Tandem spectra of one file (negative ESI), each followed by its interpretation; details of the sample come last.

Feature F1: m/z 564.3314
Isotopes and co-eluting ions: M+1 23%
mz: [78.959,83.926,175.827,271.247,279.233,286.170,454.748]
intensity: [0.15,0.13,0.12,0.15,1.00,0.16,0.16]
Probably LPC 18:2, C26H50NO7P, as [M+HCOO]-. This scan alone may not settle the call. Confidence 0.72. tR 718 s. Collision energy 40.
Assigned peaks: 78.959 O3P-; 279.233 C18H31O2-

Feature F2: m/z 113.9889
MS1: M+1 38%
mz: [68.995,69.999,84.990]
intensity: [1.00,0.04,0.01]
Likely Trifluoroacetic acid, O=C(O)C(F)(F)F (C2HF3O2, [M-H]-). Class: Carboxylic acids and derivatives. What was isolated is the M+1 isotope of that ion. Confidence 0.77. tR 718 s. Collision energy 40.

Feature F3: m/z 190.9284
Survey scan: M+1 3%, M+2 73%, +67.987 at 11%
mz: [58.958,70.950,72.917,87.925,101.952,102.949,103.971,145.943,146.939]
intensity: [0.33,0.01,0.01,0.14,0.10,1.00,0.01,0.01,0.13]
Reads as inorganic or metal-containing ion. Confidence 0.80. tR 719 s. Collision energy 40.

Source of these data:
Species: Canis lupus familiaris
Instrument: Thermo Q Exactive Orbitrap
Material: serum
This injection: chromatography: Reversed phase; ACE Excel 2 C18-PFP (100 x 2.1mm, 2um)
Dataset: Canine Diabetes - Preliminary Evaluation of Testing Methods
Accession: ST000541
